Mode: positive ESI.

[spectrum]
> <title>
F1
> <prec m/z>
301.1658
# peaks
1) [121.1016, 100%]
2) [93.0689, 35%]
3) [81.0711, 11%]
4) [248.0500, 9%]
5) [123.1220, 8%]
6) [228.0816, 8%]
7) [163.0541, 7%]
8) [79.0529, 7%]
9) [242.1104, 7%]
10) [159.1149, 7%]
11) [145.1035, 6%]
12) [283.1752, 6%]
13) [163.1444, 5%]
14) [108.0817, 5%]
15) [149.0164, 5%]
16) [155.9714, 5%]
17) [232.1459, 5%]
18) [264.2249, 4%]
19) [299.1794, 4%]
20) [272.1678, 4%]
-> Ion formula C15H25O6+; adduct and structure open. This scan alone may not settle the call. Elutes at 272 s.
Assigned peaks: m/z 93.0689 C7H9+; m/z 121.1016 C9H13+; m/z 163.0541 C13H7+

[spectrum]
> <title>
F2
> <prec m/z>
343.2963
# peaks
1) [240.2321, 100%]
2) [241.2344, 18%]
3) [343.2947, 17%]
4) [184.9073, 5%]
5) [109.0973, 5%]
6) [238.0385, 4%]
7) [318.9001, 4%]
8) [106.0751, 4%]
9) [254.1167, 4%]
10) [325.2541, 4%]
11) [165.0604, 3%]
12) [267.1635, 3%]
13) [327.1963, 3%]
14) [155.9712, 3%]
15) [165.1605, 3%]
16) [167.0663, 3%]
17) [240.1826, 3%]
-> Ion formula C19H39N2O3+; adduct and structure open. Class: Carboxylic acids and derivatives. This scan alone may not settle the call. Elutes at 278 s.
Assigned peaks: m/z 240.2321 C15H30NO+; m/z 343.2947 C19H39N2O3+ (precursor)

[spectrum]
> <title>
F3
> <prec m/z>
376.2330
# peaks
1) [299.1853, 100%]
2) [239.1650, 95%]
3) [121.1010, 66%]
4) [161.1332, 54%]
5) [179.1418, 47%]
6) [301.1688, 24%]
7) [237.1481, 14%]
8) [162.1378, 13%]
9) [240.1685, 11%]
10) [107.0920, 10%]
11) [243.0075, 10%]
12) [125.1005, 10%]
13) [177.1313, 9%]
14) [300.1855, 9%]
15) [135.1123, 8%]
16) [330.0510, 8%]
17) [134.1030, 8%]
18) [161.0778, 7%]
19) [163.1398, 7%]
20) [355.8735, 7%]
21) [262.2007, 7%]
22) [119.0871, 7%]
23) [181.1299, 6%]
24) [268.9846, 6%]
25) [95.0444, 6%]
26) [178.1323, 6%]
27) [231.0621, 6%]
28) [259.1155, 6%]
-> Likely formula C18H30O7 ([M+NH4]+, ion C18H34NO7+). This scan alone may not settle the call. Elutes at 275 s.
Assigned peaks: m/z 121.1010 C9H13+; m/z 179.1418 C12H19O+; m/z 239.1650 C14H23O3+; m/z 259.1155 C12H19O6+; m/z 262.2007 C13H28NO4+; m/z 299.1853 C16H27O5+

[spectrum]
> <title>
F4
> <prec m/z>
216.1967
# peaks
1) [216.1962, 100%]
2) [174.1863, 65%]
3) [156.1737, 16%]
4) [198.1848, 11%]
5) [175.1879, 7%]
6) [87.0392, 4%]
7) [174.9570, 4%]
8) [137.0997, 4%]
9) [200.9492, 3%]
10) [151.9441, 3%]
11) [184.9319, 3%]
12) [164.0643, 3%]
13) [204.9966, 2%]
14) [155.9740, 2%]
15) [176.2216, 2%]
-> Ion formula C12H26NO2+; adduct and structure open. This scan alone may not settle the call. Elutes at 266 s.

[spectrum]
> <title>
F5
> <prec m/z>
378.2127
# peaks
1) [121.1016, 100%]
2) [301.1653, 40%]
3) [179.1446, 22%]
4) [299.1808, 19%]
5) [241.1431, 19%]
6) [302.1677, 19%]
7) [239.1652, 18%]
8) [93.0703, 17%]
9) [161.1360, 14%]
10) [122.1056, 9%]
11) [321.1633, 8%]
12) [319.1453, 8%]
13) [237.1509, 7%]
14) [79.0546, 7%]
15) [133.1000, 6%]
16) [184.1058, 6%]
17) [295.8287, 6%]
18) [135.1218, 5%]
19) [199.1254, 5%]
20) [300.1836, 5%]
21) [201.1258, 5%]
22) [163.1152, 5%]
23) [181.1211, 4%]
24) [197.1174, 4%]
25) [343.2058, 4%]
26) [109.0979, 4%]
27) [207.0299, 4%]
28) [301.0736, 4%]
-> Ion formula C17H32NO8+; adduct and structure open. This scan alone may not settle the call. Elutes at 274 s.
Assigned peaks: m/z 79.0546 C6H7+; m/z 93.0703 C7H9+; m/z 121.1016 C9H13+; m/z 181.1211 C11H17O2+; m/z 197.1174 C11H17O3+; m/z 201.1258 C14H17O+; m/z 239.1652 C14H23O3+; m/z 241.1431 C13H21O4+; m/z 301.1653 C15H25O6+

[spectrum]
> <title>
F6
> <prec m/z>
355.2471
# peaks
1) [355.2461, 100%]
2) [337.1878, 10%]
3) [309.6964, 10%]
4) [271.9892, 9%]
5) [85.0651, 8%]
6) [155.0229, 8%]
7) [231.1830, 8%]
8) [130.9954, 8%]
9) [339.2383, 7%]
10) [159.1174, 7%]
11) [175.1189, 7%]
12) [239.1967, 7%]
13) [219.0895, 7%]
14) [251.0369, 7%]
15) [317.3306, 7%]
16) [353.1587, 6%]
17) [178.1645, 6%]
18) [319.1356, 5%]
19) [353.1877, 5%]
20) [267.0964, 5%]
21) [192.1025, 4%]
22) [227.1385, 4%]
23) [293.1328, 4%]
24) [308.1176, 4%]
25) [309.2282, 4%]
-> Ion formula probably C18H36NaO5+. This ion alone may not settle the call. Elutes at 283 s.

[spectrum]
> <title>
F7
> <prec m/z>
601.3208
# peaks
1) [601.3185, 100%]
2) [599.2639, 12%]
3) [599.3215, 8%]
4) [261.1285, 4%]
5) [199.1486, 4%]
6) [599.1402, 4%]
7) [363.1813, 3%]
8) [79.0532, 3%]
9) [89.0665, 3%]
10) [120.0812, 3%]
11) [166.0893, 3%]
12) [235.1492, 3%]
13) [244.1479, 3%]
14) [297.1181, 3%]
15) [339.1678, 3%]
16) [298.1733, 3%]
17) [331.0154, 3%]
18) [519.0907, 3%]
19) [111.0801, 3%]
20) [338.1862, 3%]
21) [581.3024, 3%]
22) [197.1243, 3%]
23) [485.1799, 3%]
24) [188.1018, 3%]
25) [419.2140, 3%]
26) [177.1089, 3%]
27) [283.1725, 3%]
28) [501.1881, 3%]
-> Fragments with one fitting formula: 120.0812 C8H10N+, 79.0532 C6H7+. Possible markers: 120.0812 (phenylalanine immonium). Elutes at 282 s.

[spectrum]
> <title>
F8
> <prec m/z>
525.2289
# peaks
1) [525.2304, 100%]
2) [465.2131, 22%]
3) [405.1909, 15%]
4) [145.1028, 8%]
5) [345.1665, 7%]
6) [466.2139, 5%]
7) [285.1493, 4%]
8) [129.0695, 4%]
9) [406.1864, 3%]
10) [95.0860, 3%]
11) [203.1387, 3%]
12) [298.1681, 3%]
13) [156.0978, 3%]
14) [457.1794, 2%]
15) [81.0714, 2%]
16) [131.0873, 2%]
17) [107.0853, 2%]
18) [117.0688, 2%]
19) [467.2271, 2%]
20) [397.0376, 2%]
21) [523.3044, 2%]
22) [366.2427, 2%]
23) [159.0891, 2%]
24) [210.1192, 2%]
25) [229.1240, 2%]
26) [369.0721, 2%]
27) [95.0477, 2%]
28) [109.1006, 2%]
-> Ion formula probably C24H38NaO11+. This scan alone may not settle the call. Elutes at 286 s.
Assigned peaks: m/z 95.0860 C7H11+; m/z 107.0853 C8H11+; m/z 109.1006 C8H13+; m/z 117.0688 C9H9+; m/z 129.0695 C10H9+; m/z 285.1493 C18H21O3+; m/z 345.1665 C18H26NaO5+; m/z 405.1909 C22H29O7+; m/z 465.2131 C24H33O9+; m/z 525.2304 C24H38NaO11+ (precursor)

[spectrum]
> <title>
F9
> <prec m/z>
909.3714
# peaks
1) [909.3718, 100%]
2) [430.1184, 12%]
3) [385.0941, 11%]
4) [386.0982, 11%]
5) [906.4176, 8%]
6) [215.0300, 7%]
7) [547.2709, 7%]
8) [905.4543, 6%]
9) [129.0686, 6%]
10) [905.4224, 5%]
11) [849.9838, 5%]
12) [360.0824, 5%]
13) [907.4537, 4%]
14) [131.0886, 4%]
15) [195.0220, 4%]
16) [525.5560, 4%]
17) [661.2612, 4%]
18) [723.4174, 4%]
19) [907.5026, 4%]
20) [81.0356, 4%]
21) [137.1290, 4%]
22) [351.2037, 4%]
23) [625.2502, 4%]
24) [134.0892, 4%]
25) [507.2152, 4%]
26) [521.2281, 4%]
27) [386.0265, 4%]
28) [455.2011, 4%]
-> Ion formula probably C42H62NaO20+. Elutes at 268 s.
Assigned peaks: m/z 129.0686 C10H9+; m/z 215.0300 C10H8NaO4+; m/z 385.0941 C11H22NaO13+; m/z 386.0265 C18H10O10+•; m/z 909.3718 C42H62NaO20+ (precursor)

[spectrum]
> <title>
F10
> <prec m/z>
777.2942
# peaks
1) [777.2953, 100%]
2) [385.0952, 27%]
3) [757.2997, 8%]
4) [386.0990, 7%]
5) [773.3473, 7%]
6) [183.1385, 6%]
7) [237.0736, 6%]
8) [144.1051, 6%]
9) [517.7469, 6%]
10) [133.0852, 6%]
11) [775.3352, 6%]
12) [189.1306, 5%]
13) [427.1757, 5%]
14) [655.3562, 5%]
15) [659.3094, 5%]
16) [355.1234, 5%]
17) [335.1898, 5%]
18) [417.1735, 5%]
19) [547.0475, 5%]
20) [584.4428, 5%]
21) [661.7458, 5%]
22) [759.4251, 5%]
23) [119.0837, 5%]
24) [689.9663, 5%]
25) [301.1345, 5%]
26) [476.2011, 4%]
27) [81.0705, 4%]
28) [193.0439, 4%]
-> Ion formula probably C39H45N4O13+. This scan alone may not settle the call. Elutes at 265 s.
Assigned peaks: m/z 81.0705 C6H9+; m/z 183.1385 C11H19O2+; m/z 237.0736 C10H11N3O4+•; m/z 335.1898 C13H27N4O6+; m/z 476.2011 C23H30N3O8+; m/z 547.0475 C27H15O13+; m/z 659.3094 C36H43N4O8+; m/z 777.2953 C39H45N4O13+ (precursor)

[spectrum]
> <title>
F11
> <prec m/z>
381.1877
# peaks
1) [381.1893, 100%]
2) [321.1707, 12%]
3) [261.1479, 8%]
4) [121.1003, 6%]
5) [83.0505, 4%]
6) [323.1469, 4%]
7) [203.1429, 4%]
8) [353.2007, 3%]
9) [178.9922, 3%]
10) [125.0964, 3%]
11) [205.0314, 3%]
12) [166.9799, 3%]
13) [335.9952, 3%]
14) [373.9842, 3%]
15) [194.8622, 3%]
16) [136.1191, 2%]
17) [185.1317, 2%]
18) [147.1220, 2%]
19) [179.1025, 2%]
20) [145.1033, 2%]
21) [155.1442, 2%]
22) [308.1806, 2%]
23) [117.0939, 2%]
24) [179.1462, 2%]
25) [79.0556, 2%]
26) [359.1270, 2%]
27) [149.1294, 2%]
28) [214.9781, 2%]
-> Ion formula probably C18H30NaO7+. Elutes at 283 s.
Assigned peaks: m/z 121.1003 C9H13+; m/z 125.0964 C8H13O+; m/z 185.1317 C14H17+; m/z 203.1429 C14H19O+; m/z 205.0314 C5H10NaO7+; m/z 261.1479 C16H21O3+; m/z 321.1707 C18H25O5+; m/z 381.1893 C18H30NaO7+ (precursor)

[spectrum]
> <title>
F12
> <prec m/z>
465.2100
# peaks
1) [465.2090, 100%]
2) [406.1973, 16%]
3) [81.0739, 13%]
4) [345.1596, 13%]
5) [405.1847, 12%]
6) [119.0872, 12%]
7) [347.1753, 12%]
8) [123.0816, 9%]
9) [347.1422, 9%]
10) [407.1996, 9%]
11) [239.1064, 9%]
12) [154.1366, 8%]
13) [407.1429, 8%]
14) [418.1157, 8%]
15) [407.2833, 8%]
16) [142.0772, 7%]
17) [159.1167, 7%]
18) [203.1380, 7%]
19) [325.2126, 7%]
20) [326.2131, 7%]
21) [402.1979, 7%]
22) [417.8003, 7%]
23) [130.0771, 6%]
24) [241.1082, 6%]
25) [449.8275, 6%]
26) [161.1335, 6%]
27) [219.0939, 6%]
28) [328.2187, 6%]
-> Ion formula probably C22H34NaO9+. This scan alone may not settle the call. Elutes at 283 s.

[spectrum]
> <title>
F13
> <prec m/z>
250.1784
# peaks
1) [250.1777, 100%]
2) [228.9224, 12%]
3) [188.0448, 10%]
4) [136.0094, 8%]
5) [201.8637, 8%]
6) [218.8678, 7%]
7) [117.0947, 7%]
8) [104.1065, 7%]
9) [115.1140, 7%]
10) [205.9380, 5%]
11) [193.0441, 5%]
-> Ion formula C13H25NNaO2+; adduct and structure open. This ion alone may not settle the call. Elutes at 262 s.

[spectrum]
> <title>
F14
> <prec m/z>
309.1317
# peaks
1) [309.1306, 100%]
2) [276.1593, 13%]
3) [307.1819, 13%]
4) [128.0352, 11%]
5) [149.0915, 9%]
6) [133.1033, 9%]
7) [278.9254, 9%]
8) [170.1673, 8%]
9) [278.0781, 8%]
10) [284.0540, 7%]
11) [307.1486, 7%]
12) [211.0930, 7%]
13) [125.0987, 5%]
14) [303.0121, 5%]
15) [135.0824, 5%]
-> Ion formula probably C14H22NaO6+. This scan alone may not settle the call. Elutes at 268 s.

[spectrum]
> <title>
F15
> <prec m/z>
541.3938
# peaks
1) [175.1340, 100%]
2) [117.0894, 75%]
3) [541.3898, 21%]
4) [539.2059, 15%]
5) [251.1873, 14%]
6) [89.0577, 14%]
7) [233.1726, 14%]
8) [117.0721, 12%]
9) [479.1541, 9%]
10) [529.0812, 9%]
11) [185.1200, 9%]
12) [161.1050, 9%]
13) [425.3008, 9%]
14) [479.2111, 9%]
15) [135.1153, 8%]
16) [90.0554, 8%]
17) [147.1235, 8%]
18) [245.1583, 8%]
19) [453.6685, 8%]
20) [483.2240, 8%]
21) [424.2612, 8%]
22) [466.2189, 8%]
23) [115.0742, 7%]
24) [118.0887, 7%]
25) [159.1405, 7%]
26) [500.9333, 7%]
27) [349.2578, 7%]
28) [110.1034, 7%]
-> Ion formula C27H57O10+; adduct and structure open. Elutes at 279 s.

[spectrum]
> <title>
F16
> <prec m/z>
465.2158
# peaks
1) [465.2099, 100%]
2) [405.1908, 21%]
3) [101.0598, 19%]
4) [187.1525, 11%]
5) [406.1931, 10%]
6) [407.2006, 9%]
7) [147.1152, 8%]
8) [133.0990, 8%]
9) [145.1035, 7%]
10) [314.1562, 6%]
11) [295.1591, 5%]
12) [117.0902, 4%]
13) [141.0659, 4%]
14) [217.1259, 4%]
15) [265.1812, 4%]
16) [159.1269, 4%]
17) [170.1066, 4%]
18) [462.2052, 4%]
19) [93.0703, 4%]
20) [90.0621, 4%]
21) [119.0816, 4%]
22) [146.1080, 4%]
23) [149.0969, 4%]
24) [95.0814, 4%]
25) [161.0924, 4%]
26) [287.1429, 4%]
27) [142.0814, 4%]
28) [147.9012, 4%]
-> Fragments with one fitting formula: 101.0598 C5H9O2+, 93.0703 C7H9+. Elutes at 284 s.

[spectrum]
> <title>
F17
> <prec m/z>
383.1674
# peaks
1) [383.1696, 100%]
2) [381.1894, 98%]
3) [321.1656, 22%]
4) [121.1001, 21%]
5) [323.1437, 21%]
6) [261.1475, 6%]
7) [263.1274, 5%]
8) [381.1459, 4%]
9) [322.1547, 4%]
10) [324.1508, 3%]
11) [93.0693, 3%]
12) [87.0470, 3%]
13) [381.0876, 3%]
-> Ion formula probably C17H28NaO8+. This scan alone may not settle the call. Elutes at 274 s.

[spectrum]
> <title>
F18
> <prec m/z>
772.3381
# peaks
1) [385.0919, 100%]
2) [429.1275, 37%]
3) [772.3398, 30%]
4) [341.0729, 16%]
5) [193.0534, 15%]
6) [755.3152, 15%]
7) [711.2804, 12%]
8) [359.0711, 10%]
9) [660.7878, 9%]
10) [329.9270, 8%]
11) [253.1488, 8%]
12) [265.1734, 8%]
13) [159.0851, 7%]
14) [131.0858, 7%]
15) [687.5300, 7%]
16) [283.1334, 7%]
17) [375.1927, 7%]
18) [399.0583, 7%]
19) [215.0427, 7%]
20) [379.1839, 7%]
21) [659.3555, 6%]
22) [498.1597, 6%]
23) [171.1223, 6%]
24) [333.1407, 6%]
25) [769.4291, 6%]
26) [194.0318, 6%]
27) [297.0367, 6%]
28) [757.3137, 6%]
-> Fragments with one fitting formula: 131.0858 C10H11+. Elutes at 264 s.

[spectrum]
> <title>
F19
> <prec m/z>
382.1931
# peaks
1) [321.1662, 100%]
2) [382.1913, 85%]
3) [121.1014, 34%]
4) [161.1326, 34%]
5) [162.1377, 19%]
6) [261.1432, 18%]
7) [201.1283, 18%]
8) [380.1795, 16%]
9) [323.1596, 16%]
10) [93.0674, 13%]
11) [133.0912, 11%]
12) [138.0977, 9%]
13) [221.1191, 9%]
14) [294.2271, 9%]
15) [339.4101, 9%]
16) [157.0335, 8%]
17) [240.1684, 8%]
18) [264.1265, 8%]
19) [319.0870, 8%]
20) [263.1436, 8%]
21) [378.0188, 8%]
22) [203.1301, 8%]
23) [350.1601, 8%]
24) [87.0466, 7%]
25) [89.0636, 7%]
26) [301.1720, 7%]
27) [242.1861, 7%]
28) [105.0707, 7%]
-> Fragments with one fitting formula: 161.1326 C12H17+, 121.1014 C9H13+. Elutes at 275 s.

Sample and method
Organism: Homo sapiens
MS platform: maXis impact HD
Material: stool (fecal swab)
Method: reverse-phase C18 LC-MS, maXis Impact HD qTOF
Extract: 90% ethanol-water
Project: American Gut Phase 1 - Metabolomics
